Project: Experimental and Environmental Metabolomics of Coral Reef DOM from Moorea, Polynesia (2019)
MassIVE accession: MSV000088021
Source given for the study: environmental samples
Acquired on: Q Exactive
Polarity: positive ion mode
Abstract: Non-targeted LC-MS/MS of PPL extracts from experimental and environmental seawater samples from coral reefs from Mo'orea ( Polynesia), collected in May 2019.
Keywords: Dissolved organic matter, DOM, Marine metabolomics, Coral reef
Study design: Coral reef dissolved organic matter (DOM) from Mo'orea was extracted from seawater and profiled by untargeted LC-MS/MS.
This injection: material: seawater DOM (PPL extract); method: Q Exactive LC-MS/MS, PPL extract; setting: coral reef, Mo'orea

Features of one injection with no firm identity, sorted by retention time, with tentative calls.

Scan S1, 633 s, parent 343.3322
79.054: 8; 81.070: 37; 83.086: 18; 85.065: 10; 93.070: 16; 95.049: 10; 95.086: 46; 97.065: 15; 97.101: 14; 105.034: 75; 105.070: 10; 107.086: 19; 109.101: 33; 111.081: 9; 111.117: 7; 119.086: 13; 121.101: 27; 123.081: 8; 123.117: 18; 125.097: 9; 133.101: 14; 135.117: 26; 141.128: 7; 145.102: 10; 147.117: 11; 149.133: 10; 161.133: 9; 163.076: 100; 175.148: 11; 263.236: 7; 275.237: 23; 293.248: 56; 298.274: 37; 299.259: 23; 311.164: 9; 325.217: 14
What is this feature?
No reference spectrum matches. Formula: undetermined. Losses from the precursor: C2H7N to 298.274. Small ions: 141.128 C9H17O+, 135.117 C10H15+, 125.097 C8H13O+, 123.117 C9H15+, 119.086 C9H11+, 111.117 C8H15+, 111.081 C7H11O+, 109.101 C8H13+, 107.086 C8H11+, 105.070 C8H9+, 97.101 C7H13+, 97.065 C6H9O+, 95.086 C7H11+, 95.049 C6H7O+, 93.070 C7H9+, 85.065 C5H9O+, 83.086 C6H11+, 81.070 C6H9+, 79.054 C6H7+.

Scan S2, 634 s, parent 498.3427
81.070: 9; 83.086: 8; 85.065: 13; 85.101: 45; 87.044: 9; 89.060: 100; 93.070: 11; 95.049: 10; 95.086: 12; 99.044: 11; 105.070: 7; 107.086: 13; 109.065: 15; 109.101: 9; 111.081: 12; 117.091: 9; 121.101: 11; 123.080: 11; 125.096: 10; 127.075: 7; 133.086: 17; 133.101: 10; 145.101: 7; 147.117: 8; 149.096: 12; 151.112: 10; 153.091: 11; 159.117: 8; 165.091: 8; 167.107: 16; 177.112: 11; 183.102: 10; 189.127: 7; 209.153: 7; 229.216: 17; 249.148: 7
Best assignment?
C27H48NO7+; most likely C27H44O7 as [M+NH4]+. No structure assigned. Estimated probability 0.85.
Fragment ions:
81.070 = C6H9+
83.086 = C6H11+
85.065 = C5H9O+
85.101 = C6H13+
87.044 = C4H7O2+
93.070 = C7H9+
95.049 = C6H7O+
95.086 = C7H11+
99.044 = C5H7O2+
105.070 = C8H9+
107.086 = C8H11+
109.065 = C7H9O+
109.101 = C8H13+
111.081 = C7H11O+
117.091 = C6H13O2+
125.096 = C8H13O+
127.075 = C7H11O2+
145.101 = C11H13+
147.117 = C11H15+
151.112 = C10H15O+
159.117 = C12H15+
167.107 = C10H15O2+
183.102 = C10H15O3+
189.127 = C13H17O+
209.153 = C13H21O2+
229.216 = C14H29O2+
249.148 = C15H21O3+

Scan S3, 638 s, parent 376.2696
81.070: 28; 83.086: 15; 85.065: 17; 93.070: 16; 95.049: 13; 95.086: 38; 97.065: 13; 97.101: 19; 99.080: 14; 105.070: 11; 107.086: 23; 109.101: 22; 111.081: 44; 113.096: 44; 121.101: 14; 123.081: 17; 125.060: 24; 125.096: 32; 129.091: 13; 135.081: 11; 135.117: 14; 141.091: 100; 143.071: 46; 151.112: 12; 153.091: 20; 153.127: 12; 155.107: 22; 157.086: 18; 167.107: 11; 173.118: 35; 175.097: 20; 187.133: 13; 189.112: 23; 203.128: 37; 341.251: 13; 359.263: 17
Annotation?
C19H38NO6+; most likely C19H34O6 as [M+NH4]+. No structure assigned. Estimated probability 0.71.
Fragment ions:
81.070 = C6H9+
83.086 = C6H11+
85.065 = C5H9O+
93.070 = C7H9+
95.049 = C6H7O+
95.086 = C7H11+
97.065 = C6H9O+
97.101 = C7H13+
99.080 = C6H11O+
105.070 = C8H9+
107.086 = C8H11+
109.101 = C8H13+
111.081 = C7H11O+
113.096 = C7H13O+
125.096 = C8H13O+
129.091 = C7H13O2+
135.117 = C10H15+
141.091 = C8H13O2+
143.071 = C7H11O3+
151.112 = C10H15O+
153.127 = C10H17O+
155.107 = C9H15O2+
157.086 = C8H13O3+
167.107 = C10H15O2+
173.118 = C9H17O3+
175.097 = C8H15O4+
187.133 = C10H19O3+
189.112 = C9H17O4+
203.128 = C10H19O4+

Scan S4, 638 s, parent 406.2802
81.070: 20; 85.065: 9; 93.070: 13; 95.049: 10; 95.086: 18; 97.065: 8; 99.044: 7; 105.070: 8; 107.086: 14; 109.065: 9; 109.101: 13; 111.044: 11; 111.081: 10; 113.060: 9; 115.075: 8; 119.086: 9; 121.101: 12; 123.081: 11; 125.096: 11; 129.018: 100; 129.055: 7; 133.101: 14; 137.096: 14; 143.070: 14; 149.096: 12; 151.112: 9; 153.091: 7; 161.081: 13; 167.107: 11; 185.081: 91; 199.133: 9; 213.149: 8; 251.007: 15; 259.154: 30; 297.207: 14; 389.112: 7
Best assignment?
Tentatively CCCCCCOC(=O)C(O)(CC(=O)OCCCC)CC(=O)OCCCC or a related isomer (C20H36O7, [M+NH4]+). Estimated probability 0.52.
Structure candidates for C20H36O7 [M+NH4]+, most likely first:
CCCCCCOC(=O)C(O)(CC(=O)OCCCC)CC(=O)OCCCC, p=0.25
CCCCCCOC(=O)CC(O)(CC(=O)OCCCC)C(=O)OCCCC (in silico), p=0.10
not listed, p=0.65
Fragment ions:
81.070 = C6H9+
85.065 = C5H9O+
93.070 = C7H9+
95.049 = C6H7O+
95.086 = C7H11+
97.065 = C6H9O+
99.044 = C5H7O2+
105.070 = C8H9+
107.086 = C8H11+
109.065 = C7H9O+
109.101 = C8H13+
111.044 = C6H7O2+
111.081 = C7H11O+
113.060 = C6H9O2+
115.075 = C6H11O2+
119.086 = C9H11+
125.096 = C8H13O+
129.018 = C5H5O4+
129.055 = C6H9O3+
137.096 = C9H13O+
143.070 = C7H11O3+
151.112 = C10H15O+
161.081 = C7H13O4+
167.107 = C10H15O2+
185.081 = C9H13O4+
199.133 = C11H19O3+
213.149 = C12H21O3+
259.154 = C13H23O5+
297.207 = C17H29O4+

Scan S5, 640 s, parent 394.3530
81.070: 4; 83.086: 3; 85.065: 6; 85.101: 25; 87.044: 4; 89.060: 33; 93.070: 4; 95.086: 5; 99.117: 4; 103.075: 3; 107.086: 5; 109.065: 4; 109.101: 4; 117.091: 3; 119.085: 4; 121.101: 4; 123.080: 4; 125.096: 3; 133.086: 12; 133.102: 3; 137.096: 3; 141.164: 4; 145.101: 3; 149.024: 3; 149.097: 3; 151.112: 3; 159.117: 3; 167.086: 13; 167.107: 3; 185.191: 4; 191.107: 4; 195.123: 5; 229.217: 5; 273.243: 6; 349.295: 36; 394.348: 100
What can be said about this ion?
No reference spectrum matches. Formula: undetermined. Losses from the precursor: C2H7N to 349.295. Small ions: 167.107 C10H15O2+, 159.117 C12H15+, 151.112 C10H15O+, 145.101 C11H13+, 141.164 C10H21+, 137.096 C9H13O+, 125.096 C8H13O+, 119.085 C9H11+, 117.091 C6H13O2+, 109.101 C8H13+, 109.065 C7H9O+, 107.086 C8H11+, 103.075 C5H11O2+, 99.117 C7H15+, 95.086 C7H11+, 93.070 C7H9+, 89.060 C4H9O2+, 87.044 C4H7O2+, 85.101 C6H13+, 85.065 C5H9O+, 83.086 C6H11+, 81.070 C6H9+. Often a marker: 89.060 (polyethylene glycol unit); isomers are possible.

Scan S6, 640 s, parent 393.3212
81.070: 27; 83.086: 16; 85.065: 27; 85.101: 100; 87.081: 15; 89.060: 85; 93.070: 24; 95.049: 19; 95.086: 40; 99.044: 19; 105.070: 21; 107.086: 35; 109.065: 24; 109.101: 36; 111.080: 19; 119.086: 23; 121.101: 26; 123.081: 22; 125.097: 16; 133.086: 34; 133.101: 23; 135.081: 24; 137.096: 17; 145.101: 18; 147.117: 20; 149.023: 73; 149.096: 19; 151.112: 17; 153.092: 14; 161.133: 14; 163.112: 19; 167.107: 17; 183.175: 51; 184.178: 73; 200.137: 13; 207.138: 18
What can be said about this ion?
C21H45O6+; most likely C21H44O6 as [M+H]+. No structure assigned. Class: Organooxygen compounds. This scan alone may not settle the call. Estimated probability 0.89.
Fragment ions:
81.070 = C6H9+
83.086 = C6H11+
85.065 = C5H9O+
85.101 = C6H13+
87.081 = C5H11O+
93.070 = C7H9+
95.049 = C6H7O+
95.086 = C7H11+
99.044 = C5H7O2+
105.070 = C8H9+
107.086 = C8H11+
109.065 = C7H9O+
109.101 = C8H13+
111.080 = C7H11O+
119.086 = C9H11+
125.097 = C8H13O+
137.096 = C9H13O+
145.101 = C11H13+
147.117 = C11H15+
151.112 = C10H15O+
161.133 = C12H17+
163.112 = C11H15O+
167.107 = C10H15O2+
183.175 = C12H23O+
207.138 = C13H19O2+

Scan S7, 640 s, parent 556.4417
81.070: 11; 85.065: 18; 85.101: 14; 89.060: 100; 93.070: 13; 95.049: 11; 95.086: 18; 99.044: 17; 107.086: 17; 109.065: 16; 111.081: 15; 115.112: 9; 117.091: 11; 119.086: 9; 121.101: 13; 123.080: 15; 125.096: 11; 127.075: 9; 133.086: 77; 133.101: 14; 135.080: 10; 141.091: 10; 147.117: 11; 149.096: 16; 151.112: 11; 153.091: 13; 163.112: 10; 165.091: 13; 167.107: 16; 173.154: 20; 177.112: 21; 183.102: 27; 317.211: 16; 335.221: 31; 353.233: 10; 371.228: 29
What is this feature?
C28H62NO9+; most likely C28H58O9 as [M+NH4]+. No structure assigned. Estimated probability 0.90.
Structure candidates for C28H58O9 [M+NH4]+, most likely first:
Octaethylene glycol monododecyl ether, CCCCCCCCCCCCOCCOCCOCCOCCOCCOCCOCCOCCO, p=0.50
not listed, p=0.50
Fragment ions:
81.070 = C6H9+
85.065 = C5H9O+
85.101 = C6H13+
89.060 = C4H9O2+
93.070 = C7H9+
95.049 = C6H7O+
95.086 = C7H11+
99.044 = C5H7O2+
107.086 = C8H11+
109.065 = C7H9O+
111.081 = C7H11O+
115.112 = C7H15O+
117.091 = C6H13O2+
119.086 = C9H11+
125.096 = C8H13O+
127.075 = C7H11O2+
141.091 = C8H13O2+
147.117 = C11H15+
151.112 = C10H15O+
163.112 = C11H15O+
167.107 = C10H15O2+
173.154 = C10H21O2+
177.112 = C8H17O4+
183.102 = C10H15O3+
371.228 = C16H35O9+

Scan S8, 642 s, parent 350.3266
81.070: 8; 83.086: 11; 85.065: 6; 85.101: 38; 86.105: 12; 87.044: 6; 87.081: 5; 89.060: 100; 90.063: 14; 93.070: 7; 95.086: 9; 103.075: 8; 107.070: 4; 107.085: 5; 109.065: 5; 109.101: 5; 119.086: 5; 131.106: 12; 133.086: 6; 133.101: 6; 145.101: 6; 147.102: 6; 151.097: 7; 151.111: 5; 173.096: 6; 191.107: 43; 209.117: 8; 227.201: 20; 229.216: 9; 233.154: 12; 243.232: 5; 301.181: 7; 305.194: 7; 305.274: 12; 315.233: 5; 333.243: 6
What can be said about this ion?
C19H44NO4+; most likely C19H40O4 as [M+NH4]+. No structure assigned. Estimated probability 0.87.
Fragment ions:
81.070 = C6H9+
83.086 = C6H11+
85.065 = C5H9O+
85.101 = C6H13+
87.044 = C4H7O2+
87.081 = C5H11O+
93.070 = C7H9+
95.086 = C7H11+
103.075 = C5H11O2+
107.085 = C8H11+
109.065 = C7H9O+
109.101 = C8H13+
119.086 = C9H11+
131.106 = C7H15O2+
147.102 = C7H15O3+
151.097 = C6H15O4+
151.111 = C10H15O+

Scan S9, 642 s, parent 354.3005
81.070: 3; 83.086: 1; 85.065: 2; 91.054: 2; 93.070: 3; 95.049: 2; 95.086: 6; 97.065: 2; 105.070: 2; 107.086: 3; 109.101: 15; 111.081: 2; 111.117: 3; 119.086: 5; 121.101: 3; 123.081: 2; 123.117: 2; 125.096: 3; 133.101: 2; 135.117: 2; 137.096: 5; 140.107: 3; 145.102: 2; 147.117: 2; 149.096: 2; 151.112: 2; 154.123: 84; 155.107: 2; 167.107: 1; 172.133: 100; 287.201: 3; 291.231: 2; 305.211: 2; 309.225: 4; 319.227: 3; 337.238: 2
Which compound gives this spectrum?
Tentatively 2-[1-[(dodecanoylamino)methyl]cyclohexyl]acetic acid, CCCCCCCCCCCC(=O)NCC1(CC(=O)O)CCCCC1 or a related isomer (C21H39NO3, [M+H]+). Estimated probability 0.51.
Structure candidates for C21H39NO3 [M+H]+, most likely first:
2-[1-[(dodecanoylamino)methyl]cyclohexyl]acetic acid, CCCCCCCCCCCC(=O)NCC1(CC(=O)O)CCCCC1, p=0.33
not listed, p=0.67
Fragment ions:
95.086 = C7H11+
109.101 = C8H13+
119.086 = C9H11+
137.096 = C9H13O+
154.123 = C9H16NO+
172.133 = C9H18NO2+

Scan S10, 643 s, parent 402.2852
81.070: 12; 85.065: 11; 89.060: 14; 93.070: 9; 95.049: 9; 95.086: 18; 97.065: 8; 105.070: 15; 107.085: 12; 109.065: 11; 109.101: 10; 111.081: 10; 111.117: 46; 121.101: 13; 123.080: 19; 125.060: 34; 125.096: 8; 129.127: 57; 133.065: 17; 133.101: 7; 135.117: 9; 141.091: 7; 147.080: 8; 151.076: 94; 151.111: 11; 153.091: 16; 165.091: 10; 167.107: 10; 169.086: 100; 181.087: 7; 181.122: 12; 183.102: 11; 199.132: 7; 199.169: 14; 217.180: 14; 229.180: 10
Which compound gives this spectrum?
C21H40NO6+; most likely C21H36O6 as [M+NH4]+. No structure assigned. Estimated probability 0.89.
Fragment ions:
81.070 = C6H9+
85.065 = C5H9O+
93.070 = C7H9+
95.049 = C6H7O+
95.086 = C7H11+
97.065 = C6H9O+
105.070 = C8H9+
107.085 = C8H11+
109.065 = C7H9O+
109.101 = C8H13+
111.081 = C7H11O+
111.117 = C8H15+
125.096 = C8H13O+
129.127 = C8H17O+
133.065 = C9H9O+
135.117 = C10H15+
141.091 = C8H13O2+
147.080 = C10H11O+
151.076 = C9H11O2+
151.111 = C10H15O+
167.107 = C10H15O2+
169.086 = C9H13O3+
181.087 = C10H13O3+
181.122 = C11H17O2+
183.102 = C10H15O3+
199.169 = C12H23O2+
217.180 = C12H25O3+
229.180 = C13H25O3+

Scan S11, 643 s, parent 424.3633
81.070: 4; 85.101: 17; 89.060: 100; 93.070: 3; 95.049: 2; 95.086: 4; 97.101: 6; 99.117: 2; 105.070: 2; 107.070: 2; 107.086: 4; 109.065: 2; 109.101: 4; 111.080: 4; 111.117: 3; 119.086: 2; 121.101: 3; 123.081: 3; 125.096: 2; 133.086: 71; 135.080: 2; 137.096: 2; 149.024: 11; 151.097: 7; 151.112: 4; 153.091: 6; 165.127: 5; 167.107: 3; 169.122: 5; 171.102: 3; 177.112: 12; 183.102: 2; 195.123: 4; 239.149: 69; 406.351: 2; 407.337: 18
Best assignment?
[M+NH4]+ of C22H46O6; probably Laureth-5, CCCCCCCCCCCCOCCOCCOCCOCCOCCO or a near isomer. Class: Organooxygen compounds. Estimated probability 0.79.
Structure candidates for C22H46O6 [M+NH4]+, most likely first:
Laureth-5, CCCCCCCCCCCCOCCOCCOCCOCCOCCO, p=0.79
not listed, p=0.21
Fragment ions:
81.070 = C6H9+
85.101 = C6H13+
95.086 = C7H11+
97.101 = C7H13+
109.101 = C8H13+
151.097 = C6H15O4+
165.127 = C11H17O+
169.122 = C10H17O2+
195.123 = C8H19O5+
239.149 = C10H23O6+
407.337 = C22H47O6+

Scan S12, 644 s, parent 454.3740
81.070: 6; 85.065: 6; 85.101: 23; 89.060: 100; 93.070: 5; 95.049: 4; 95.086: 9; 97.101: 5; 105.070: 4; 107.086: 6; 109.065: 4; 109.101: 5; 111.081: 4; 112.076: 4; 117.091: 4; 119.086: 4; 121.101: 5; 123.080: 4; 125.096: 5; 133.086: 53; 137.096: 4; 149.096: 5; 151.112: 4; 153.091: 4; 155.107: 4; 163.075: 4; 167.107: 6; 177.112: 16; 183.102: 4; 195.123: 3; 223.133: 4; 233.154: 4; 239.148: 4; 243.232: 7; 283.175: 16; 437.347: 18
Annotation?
Tentatively CCCCCCCCCCCOCCOCCOCCOCCOCCOCCO or a related isomer (C23H48O7, [M+NH4]+). Estimated probability 0.62.
Structure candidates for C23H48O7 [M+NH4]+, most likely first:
CCCCCCCCCCCOCCOCCOCCOCCOCCOCCO, p=0.62
not listed, p=0.38
Fragment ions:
81.070 = C6H9+
85.065 = C5H9O+
85.101 = C6H13+
89.060 = C4H9O2+
93.070 = C7H9+
95.086 = C7H11+
97.101 = C7H13+
107.086 = C8H11+
109.065 = C7H9O+
109.101 = C8H13+
111.081 = C7H11O+
119.086 = C9H11+
125.096 = C8H13O+
155.107 = C9H15O2+
167.107 = C10H15O2+
177.112 = C8H17O4+
233.154 = C15H21O2+
243.232 = C15H31O2+
283.175 = C12H27O7+
437.347 = C23H49O7+

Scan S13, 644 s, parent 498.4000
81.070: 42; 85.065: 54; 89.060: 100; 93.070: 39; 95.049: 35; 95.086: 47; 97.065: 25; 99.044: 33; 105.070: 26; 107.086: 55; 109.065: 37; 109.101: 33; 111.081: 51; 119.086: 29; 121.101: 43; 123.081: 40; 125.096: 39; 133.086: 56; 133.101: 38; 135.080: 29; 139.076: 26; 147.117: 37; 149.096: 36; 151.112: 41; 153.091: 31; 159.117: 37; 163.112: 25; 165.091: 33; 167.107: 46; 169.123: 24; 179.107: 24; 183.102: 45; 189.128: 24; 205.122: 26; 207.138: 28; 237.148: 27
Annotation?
C25H56NO8+; most likely C25H52O8 as [M+NH4]+. No structure assigned. Class: Organooxygen compounds. This scan alone may not settle the call. Estimated probability 0.89.
Fragment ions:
81.070 = C6H9+
85.065 = C5H9O+
89.060 = C4H9O2+
93.070 = C7H9+
95.049 = C6H7O+
95.086 = C7H11+
97.065 = C6H9O+
99.044 = C5H7O2+
105.070 = C8H9+
107.086 = C8H11+
109.065 = C7H9O+
109.101 = C8H13+
111.081 = C7H11O+
119.086 = C9H11+
125.096 = C8H13O+
147.117 = C11H15+
151.112 = C10H15O+
159.117 = C12H15+
163.112 = C11H15O+
167.107 = C10H15O2+
169.123 = C10H17O2+
179.107 = C11H15O2+
183.102 = C10H15O3+
189.128 = C13H17O+
205.122 = C13H17O2+
207.138 = C13H19O2+
237.148 = C14H21O3+

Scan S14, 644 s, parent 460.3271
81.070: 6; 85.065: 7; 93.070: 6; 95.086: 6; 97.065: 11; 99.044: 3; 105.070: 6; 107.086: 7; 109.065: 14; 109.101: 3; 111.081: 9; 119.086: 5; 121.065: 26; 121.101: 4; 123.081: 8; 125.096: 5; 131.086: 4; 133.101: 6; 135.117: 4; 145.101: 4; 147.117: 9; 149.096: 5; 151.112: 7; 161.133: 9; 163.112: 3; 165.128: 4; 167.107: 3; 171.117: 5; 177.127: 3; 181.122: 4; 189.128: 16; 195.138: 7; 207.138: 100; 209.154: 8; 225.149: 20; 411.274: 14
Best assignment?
C24H46NO7+; most likely C24H42O7 as [M+NH4]+. No structure assigned. Estimated probability 0.87.
Fragment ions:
81.070 = C6H9+
85.065 = C5H9O+
93.070 = C7H9+
95.086 = C7H11+
97.065 = C6H9O+
105.070 = C8H9+
107.086 = C8H11+
109.065 = C7H9O+
111.081 = C7H11O+
119.086 = C9H11+
121.065 = C8H9O+
125.096 = C8H13O+
135.117 = C10H15+
145.101 = C11H13+
147.117 = C11H15+
151.112 = C10H15O+
161.133 = C12H17+
171.117 = C13H15+
189.128 = C13H17O+
195.138 = C12H19O2+
207.138 = C13H19O2+
209.154 = C13H21O2+
225.149 = C13H21O3+
411.274 = C23H39O6+

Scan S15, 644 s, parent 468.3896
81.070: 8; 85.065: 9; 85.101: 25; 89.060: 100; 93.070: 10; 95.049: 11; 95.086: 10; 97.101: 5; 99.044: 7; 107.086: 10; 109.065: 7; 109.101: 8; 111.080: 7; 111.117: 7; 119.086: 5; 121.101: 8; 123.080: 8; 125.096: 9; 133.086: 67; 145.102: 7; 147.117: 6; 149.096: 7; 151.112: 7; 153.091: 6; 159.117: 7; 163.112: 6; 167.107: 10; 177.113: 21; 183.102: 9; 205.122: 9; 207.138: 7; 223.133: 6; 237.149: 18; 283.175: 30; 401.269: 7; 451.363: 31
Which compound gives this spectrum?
Tentative composition C24H54NO7+. Estimated probability 0.77.
Structure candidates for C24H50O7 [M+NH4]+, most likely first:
Hexaethylene glycol monododecyl ether, CCCCCCCCCCCCOCCOCCOCCOCCOCCOCCO, p=0.18
not listed, p=0.82
Fragment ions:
81.070 = C6H9+
85.065 = C5H9O+
85.101 = C6H13+
93.070 = C7H9+
95.049 = C6H7O+
95.086 = C7H11+
97.101 = C7H13+
99.044 = C5H7O2+
107.086 = C8H11+
109.065 = C7H9O+
109.101 = C8H13+
111.080 = C7H11O+
111.117 = C8H15+
119.086 = C9H11+
125.096 = C8H13O+
145.102 = C11H13+
147.117 = C11H15+
151.112 = C10H15O+
159.117 = C12H15+
163.112 = C11H15O+
167.107 = C10H15O2+
183.102 = C10H15O3+
205.122 = C13H17O2+
207.138 = C13H19O2+
223.133 = C13H19O3+
237.149 = C14H21O3+
283.175 = C12H27O7+
451.363 = C24H51O7+

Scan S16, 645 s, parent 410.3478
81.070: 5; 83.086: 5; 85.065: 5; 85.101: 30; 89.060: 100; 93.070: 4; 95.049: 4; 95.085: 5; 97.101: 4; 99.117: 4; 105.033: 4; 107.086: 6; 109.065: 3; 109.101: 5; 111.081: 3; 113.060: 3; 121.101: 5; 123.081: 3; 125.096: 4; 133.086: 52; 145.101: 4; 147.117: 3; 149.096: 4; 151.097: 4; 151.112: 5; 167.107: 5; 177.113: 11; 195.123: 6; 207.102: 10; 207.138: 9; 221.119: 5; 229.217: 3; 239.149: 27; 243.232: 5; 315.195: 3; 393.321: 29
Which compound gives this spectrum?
Tentatively 2-[2-[2-[2-(2-undecoxyethoxy)ethoxy]ethoxy]ethoxy]ethanol, CCCCCCCCCCCOCCOCCOCCOCCOCCO or a related isomer (C21H44O6, [M+NH4]+). Class: Organooxygen compounds. This scan alone may not settle the call. Estimated probability 0.60.
Structure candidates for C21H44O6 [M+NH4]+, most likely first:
2-[2-[2-[2-(2-undecoxyethoxy)ethoxy]ethoxy]ethoxy]ethanol, CCCCCCCCCCCOCCOCCOCCOCCOCCO, p=0.60
CC(C)CCCCCCCCOCCOCCOCCOCCOCCO, p=0.04
not listed, p=0.36
Fragment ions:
81.070 = C6H9+
83.086 = C6H11+
85.065 = C5H9O+
85.101 = C6H13+
95.049 = C6H7O+
95.085 = C7H11+
105.033 = C7H5O+
107.086 = C8H11+
109.101 = C8H13+
125.096 = C8H13O+
151.112 = C10H15O+
167.107 = C10H15O2+
195.123 = C8H19O5+
207.138 = C13H19O2+
239.149 = C10H23O6+
393.321 = C21H45O6+
